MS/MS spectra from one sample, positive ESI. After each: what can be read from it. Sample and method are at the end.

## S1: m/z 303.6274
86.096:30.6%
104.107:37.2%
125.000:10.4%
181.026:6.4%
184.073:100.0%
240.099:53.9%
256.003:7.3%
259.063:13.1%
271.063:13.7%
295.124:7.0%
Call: Low-mass fragments fit 86.096 C5H12N+. No confident formula. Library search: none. Retention time: 13.4 min.

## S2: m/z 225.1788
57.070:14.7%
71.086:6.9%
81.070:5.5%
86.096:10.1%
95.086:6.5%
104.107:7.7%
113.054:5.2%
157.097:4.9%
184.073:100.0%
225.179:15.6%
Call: No confident formula. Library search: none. Retention time: 13.5 min.

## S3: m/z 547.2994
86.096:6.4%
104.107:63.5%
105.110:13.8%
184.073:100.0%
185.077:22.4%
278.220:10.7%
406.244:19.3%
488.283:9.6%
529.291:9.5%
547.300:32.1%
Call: Low-mass fragments fit 104.107 C5H14NO+, 86.096 C5H12N+. No confident formula. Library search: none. Retention time: 13.5 min.

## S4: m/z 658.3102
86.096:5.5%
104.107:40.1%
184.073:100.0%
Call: Low-mass fragments fit 104.107 C5H14NO+, 86.096 C5H12N+. No confident formula. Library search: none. Retention time: 13.5 min.

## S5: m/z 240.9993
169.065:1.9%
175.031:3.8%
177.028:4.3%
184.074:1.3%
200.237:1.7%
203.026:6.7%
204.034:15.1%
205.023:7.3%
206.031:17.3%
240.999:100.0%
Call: Composition C12H9Cl2O+; not identified further. The selected precursor is its M+2 isotope peak. Retention time: 13.5 min.

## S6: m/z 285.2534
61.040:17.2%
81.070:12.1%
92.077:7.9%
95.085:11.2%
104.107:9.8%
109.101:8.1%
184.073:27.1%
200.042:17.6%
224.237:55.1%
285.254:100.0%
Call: Low-mass fragments fit 109.101 C8H13+, 104.107 C5H14NO+, 95.085 C7H11+, 81.070 C6H9+. No confident formula. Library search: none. Retention time: 13.7 min.

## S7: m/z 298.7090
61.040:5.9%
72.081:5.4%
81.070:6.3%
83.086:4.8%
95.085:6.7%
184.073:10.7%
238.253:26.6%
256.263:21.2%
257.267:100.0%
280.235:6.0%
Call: Low-mass fragments fit 95.085 C7H11+, 81.070 C6H9+, 72.081 C4H10N+. No confident formula. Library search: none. Retention time: 13.7 min.

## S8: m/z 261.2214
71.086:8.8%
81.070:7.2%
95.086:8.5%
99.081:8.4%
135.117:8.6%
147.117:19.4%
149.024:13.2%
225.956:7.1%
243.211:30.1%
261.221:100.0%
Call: A weak lead: FA 18:3, C18H30O2, [M+H-H2O]+. (p = 0.52). Retention time: 13.7 min.
Annotated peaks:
m/z 71.086 C5H11+
m/z 81.070 C6H9+
m/z 95.086 C7H11+
m/z 99.081 C6H11O+
m/z 135.117 C10H15+
m/z 147.117 C11H15+
m/z 243.211 C18H27+
m/z 261.221 precursor

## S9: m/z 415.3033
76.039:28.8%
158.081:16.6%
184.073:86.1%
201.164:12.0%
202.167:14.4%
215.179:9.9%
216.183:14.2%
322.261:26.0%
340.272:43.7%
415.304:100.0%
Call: Mass differences fit C2H5NO2 to 340.272. Low-mass fragments fit 158.081 C7H12NO3+, 76.039 C2H6NO2+. No confident formula. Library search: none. Retention time: 13.9 min.

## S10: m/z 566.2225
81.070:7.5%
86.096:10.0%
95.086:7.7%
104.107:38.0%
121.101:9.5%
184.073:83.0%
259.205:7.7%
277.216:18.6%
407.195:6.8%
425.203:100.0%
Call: Mass differences fit C2H8NO4P to 425.203. Low-mass fragments fit 121.101 C9H13+, 104.107 C5H14NO+, 95.086 C7H11+, 86.096 C5H12N+, 81.070 C6H9+. No confident formula. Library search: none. Retention time: 13.9 min.

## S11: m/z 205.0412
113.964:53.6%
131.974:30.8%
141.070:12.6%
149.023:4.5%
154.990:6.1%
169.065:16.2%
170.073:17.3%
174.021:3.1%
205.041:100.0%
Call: Best ion formula, uncertain: C12H10ClO+. This spectrum alone may not be enough to confirm it. Retention time: 14.0 min.

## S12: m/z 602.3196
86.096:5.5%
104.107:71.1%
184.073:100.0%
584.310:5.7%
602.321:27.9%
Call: Low-mass fragments fit 104.107 C5H14NO+, 86.096 C5H12N+. Formula candidates: C30H49KN3O7+ (score 0.15, explains 86%). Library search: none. Retention time: 15.0 min.

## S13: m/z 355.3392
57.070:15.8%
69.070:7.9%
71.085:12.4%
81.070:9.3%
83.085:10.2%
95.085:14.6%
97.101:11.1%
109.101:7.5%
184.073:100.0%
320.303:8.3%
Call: Low-mass fragments fit 109.101 C8H13+, 97.101 C7H13+, 95.085 C7H11+, 83.085 C6H11+, 81.070 C6H9+, 71.085 C5H11+, 69.070 C5H9+, 57.070 C4H9+. No confident formula. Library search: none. Retention time: 16.2 min.

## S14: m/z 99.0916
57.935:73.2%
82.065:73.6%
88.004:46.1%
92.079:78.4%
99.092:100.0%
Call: Likely formula C5H10N2 ([M+H]+, ion C5H11N2+). Retention time: 16.3 min.

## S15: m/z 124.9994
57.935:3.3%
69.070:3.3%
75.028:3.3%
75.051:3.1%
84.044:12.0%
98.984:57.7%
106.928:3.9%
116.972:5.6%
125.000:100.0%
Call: Likely inorganic or metal-containing ion. (p = 0.80). Retention time: 17.2 min.

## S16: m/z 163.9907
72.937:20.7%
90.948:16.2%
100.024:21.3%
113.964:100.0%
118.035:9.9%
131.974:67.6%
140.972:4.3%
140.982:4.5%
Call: Likely inorganic or metal-containing ion. (p = 0.80). Retention time: 18.2 min.

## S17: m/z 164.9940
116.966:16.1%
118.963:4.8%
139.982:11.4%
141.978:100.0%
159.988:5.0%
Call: Likely inorganic or metal-containing ion. (p = 0.80). Retention time: 18.7 min.

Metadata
Source: Homo sapiens
Run details: material: serum; method: LC-MS/MS positive, data-dependent MS2 setting IE1
Title: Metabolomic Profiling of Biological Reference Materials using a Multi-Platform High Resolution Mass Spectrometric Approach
